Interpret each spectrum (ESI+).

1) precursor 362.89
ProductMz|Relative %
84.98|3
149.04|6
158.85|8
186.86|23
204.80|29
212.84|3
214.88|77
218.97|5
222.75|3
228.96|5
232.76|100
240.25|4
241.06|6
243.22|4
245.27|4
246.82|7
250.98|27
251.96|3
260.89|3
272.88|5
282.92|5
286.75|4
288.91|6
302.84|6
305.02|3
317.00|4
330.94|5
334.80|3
Reads as inorganic or metal-containing ion. Observed at 452 s.

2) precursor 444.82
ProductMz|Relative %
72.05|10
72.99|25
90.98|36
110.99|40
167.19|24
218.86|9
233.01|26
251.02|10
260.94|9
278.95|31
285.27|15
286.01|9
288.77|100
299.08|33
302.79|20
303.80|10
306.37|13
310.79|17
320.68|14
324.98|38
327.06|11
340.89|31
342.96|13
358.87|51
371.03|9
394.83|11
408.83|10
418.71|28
Reads as inorganic or metal-containing ion. Observed at 453 s.

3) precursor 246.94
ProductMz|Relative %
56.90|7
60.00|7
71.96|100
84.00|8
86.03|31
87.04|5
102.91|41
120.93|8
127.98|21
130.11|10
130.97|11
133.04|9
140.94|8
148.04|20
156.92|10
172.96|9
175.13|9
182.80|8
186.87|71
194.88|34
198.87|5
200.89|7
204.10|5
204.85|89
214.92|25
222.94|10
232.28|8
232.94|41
Reads as inorganic or metal-containing ion. Observed at 457 s.

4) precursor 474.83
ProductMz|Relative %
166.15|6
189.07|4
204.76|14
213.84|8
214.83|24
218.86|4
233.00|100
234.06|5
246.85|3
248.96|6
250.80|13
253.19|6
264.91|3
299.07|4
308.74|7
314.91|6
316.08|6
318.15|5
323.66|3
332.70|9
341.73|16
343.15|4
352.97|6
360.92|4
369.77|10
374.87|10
Reads as inorganic or metal-containing ion. Observed at 457 s.

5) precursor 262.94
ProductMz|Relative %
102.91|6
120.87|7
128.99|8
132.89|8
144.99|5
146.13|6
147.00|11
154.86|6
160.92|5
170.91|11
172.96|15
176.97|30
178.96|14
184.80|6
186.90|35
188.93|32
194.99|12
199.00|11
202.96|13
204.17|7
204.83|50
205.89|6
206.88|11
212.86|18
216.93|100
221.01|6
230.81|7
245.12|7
Reads as inorganic or metal-containing ion. Observed at 457 s.

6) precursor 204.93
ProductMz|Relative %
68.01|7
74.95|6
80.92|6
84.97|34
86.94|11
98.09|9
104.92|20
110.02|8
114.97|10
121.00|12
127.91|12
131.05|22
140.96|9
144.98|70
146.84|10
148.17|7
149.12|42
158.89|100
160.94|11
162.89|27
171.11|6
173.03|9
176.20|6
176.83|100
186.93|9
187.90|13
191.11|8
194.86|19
Reads as inorganic or metal-containing ion. Observed at 458 s.

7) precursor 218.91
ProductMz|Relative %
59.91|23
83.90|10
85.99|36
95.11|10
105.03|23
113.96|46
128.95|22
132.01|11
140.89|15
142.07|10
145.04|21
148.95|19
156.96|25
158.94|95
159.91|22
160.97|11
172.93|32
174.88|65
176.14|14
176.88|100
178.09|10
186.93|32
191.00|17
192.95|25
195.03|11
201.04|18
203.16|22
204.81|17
Reads as inorganic or metal-containing ion. Observed at 458 s.

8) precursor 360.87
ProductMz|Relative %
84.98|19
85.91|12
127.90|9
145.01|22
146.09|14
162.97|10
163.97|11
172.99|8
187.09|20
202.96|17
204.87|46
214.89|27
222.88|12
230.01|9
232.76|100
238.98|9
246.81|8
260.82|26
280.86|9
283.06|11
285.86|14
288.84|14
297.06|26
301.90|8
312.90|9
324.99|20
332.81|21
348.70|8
Reads as inorganic or metal-containing ion. Observed at 458 s.

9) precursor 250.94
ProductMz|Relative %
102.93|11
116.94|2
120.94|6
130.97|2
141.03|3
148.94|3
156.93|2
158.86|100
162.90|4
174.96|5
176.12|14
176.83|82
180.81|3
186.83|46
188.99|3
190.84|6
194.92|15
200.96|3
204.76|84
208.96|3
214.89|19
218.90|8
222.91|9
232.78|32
Reads as inorganic or metal-containing ion. Observed at 458 s.

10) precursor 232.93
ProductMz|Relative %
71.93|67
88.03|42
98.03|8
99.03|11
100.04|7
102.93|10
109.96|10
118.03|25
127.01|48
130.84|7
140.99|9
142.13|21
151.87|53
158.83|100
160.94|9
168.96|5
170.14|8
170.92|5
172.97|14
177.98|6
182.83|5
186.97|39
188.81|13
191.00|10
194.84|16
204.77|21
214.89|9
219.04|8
Reads as inorganic or metal-containing ion. Observed at 459 s.

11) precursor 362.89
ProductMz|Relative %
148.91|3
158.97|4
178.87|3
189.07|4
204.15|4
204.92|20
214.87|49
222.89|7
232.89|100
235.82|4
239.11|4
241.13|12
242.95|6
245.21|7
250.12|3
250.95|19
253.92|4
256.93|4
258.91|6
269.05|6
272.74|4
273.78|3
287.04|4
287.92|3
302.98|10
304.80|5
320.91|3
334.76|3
Reads as inorganic or metal-containing ion. Observed at 460 s.

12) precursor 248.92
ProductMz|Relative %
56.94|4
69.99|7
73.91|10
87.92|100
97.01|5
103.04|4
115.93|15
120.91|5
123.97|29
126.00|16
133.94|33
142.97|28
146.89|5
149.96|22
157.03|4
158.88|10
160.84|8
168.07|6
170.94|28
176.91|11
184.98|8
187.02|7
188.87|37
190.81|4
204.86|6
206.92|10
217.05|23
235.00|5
Reads as inorganic or metal-containing ion. Observed at 460 s.

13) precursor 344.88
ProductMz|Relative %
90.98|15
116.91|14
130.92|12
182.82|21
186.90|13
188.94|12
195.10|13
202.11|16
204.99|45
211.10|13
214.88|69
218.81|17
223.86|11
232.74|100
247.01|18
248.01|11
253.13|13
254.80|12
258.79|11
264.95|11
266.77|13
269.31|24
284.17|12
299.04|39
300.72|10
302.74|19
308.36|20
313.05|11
Reads as inorganic or metal-containing ion. Observed at 462 s.

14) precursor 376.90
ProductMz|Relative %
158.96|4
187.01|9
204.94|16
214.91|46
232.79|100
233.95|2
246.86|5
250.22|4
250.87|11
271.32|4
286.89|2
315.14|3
Reads as inorganic or metal-containing ion. Observed at 463 s.

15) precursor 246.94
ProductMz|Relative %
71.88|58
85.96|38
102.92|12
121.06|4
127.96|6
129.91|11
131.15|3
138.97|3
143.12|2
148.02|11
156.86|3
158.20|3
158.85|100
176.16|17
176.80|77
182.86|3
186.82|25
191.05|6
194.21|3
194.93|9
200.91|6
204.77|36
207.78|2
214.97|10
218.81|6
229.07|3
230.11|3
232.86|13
Reads as inorganic or metal-containing ion. Observed at 464 s.

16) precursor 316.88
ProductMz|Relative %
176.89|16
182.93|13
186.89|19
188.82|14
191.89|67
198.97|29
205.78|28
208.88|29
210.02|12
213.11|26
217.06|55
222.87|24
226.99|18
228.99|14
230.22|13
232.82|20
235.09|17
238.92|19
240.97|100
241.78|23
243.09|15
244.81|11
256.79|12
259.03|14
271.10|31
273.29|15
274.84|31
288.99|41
Reads as inorganic or metal-containing ion. Observed at 464 s.

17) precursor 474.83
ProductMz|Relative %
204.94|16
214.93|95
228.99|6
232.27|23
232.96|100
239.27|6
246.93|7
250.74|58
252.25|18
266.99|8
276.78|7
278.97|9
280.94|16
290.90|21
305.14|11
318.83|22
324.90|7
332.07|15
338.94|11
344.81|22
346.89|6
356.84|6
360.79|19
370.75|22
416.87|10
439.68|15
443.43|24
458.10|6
Reads as inorganic or metal-containing ion. Observed at 464 s.

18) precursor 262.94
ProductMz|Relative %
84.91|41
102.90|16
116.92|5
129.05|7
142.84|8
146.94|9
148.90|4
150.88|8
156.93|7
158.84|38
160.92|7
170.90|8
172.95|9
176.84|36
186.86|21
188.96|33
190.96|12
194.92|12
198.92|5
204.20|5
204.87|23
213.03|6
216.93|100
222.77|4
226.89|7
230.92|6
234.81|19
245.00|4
Reads as inorganic or metal-containing ion. Observed at 464 s.

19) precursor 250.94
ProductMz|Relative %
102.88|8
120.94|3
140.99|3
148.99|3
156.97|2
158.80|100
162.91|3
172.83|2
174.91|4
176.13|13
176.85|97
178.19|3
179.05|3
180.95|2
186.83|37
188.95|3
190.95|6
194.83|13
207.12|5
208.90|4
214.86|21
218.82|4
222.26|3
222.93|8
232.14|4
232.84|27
Reads as inorganic or metal-containing ion. Observed at 466 s.

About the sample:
Source given for the study: grassland soil
Instrument: Orbitrap Fusion
Preparation in this study: Soil extracted with water; analysed by LC-MS on an Orbitrap Fusion.
Study design: Water extract of grassland soil from a prairie biological station was analysed by LC-MS as a tutorial dataset.
Sample metadata: setting: prairie grassland; extract: water; material: soil; method: Orbitrap Fusion
Dataset: Konza Prairie soil LCMS analysis
